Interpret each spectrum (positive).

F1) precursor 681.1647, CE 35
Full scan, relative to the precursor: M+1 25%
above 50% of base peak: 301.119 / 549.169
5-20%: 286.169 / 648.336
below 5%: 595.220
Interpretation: Best ion formula, uncertain: C30H33O18+. A better scan would help confirm this. RT 2938 s.

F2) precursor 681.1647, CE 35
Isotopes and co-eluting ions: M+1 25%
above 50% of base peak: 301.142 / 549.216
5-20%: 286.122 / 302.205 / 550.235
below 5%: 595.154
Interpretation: Best ion formula, uncertain: C30H33O18+. A better scan would help confirm this. RT 2938 s.
Annotated peaks: 301.142 C18H21O4+
Possible structures for C30H32O18 [M+H]+ (probability): 0.25 Chrysoeriol 7-O-(6''-malonyl-apiosyl-glucoside), COc1cc(-c2cc(=O)c3c(O)cc(OC4OC(COC(=O)CC(=O)O)C(O)C(O)C4OC4OCC(O)(CO)C4O)cc3o2)ccc1O | 0.75 other

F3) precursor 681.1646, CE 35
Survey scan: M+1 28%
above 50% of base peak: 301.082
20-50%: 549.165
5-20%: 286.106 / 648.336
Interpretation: Best ion formula, uncertain: C30H33O18+. A better scan would help confirm this. Some main peaks are unassigned, so the spectrum may be mixed. RT 2940 s.

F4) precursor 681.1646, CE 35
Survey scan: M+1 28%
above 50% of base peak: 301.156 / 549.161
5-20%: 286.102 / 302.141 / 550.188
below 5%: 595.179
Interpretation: Best ion formula, uncertain: C30H33O18+. A better scan would help confirm this. RT 2940 s.

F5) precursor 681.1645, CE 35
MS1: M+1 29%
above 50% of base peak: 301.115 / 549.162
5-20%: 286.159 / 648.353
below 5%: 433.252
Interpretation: Best ion formula, uncertain: C30H33O18+. A better scan would help confirm this. RT 2941 s.

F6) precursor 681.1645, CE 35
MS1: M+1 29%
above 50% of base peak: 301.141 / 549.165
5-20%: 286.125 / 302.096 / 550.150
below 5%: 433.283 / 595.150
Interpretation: Best ion formula, uncertain: C30H33O18+. A better scan would help confirm this. RT 2941 s.

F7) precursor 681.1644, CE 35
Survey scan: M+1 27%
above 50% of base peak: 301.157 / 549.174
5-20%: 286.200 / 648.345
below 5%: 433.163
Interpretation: Best ion formula, uncertain: C30H33O18+. A better scan would help confirm this. RT 2943 s.

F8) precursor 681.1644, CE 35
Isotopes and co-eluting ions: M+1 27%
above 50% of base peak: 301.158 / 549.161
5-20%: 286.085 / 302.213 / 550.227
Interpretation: Best ion formula, uncertain: C30H33O18+. A better scan would help confirm this. RT 2943 s.
Annotated peaks: 549.161 C26H29O13+ | 301.158 C22H21O+
Possible structures for C30H32O18 [M+H]+ (probability): 0.25 Chrysoeriol 7-O-(6''-malonyl-apiosyl-glucoside), COc1cc(-c2cc(=O)c3c(O)cc(OC4OC(COC(=O)CC(=O)O)C(O)C(O)C4OC4OCC(O)(CO)C4O)cc3o2)ccc1O | 0.75 other

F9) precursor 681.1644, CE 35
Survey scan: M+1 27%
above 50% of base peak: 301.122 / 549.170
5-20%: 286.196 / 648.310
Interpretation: Best ion formula, uncertain: C30H33O18+. A better scan would help confirm this. RT 2944 s.
Annotated peaks: 301.122 C21H17O2+
Possible structures for C30H32O18 [M+H]+ (probability): 0.25 Chrysoeriol 7-O-(6''-malonyl-apiosyl-glucoside), COc1cc(-c2cc(=O)c3c(O)cc(OC4OC(COC(=O)CC(=O)O)C(O)C(O)C4OC4OCC(O)(CO)C4O)cc3o2)ccc1O | 0.75 other

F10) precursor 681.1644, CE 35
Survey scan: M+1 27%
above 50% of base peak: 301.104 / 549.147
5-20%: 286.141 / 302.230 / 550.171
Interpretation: Best ion formula, uncertain: C30H33O18+. A better scan would help confirm this. RT 2945 s.

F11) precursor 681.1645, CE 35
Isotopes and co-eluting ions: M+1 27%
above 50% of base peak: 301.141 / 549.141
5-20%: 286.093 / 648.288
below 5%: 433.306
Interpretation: Best ion formula, uncertain: C30H33O18+. A better scan would help confirm this. RT 2946 s.

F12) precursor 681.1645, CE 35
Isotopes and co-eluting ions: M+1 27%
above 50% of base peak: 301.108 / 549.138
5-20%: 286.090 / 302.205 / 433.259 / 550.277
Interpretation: Ion C30H33O18+, likely [M+H]+ of C30H32O18; structure open. A better scan would help confirm this. RT 2946 s.
Annotated peaks: 549.138 C29H25O11+ | 301.108 C17H17O5+
Possible structures for C30H32O18 [M+H]+ (probability): 0.10 Chrysoeriol 7-O-(6''-malonyl-apiosyl-glucoside), COc1cc(-c2cc(=O)c3c(O)cc(OC4OC(COC(=O)CC(=O)O)C(O)C(O)C4OC4OCC(O)(CO)C4O)cc3o2)ccc1O | 0.90 other

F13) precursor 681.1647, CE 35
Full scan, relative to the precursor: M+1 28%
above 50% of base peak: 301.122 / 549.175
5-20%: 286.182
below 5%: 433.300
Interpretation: Ion C30H33O18+, likely [M+H]+ of C30H32O18; structure open. A better scan would help confirm this. RT 2947 s.
Annotated peaks: 301.122 C21H17O2+
Possible structures for C30H32O18 [M+H]+ (probability): 0.10 Chrysoeriol 7-O-(6''-malonyl-apiosyl-glucoside), COc1cc(-c2cc(=O)c3c(O)cc(OC4OC(COC(=O)CC(=O)O)C(O)C(O)C4OC4OCC(O)(CO)C4O)cc3o2)ccc1O | 0.90 other

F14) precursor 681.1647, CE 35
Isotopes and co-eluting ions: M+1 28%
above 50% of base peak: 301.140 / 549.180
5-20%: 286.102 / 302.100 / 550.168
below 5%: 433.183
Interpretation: Best ion formula, uncertain: C30H33O18+. A better scan would help confirm this. Some main peaks are unassigned, so the spectrum may be mixed. RT 2948 s.

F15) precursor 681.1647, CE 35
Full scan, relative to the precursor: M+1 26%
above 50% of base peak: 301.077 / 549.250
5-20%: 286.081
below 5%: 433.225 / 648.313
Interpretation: Ion C30H33O18+, likely [M+H]+ of C30H32O18; structure open. A better scan would help confirm this. RT 2949 s.
Annotated peaks: 301.077 C9H17O11+
Possible structures for C30H32O18 [M+H]+ (probability): 0.10 Chrysoeriol 7-O-(6''-malonyl-apiosyl-glucoside), COc1cc(-c2cc(=O)c3c(O)cc(OC4OC(COC(=O)CC(=O)O)C(O)C(O)C4OC4OCC(O)(CO)C4O)cc3o2)ccc1O | 0.90 other

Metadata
Listed for the study as a whole: Petroselinum crispum, blank sample
MS platform: LTQ-FT (Thermo Fisher Scientific)
This injection: cultivar: Paramount; tissue: root; organism: Petroselinum crispum; treatment: cultivation shelf grown
Dataset: LC-MS analysis of parsley
Repository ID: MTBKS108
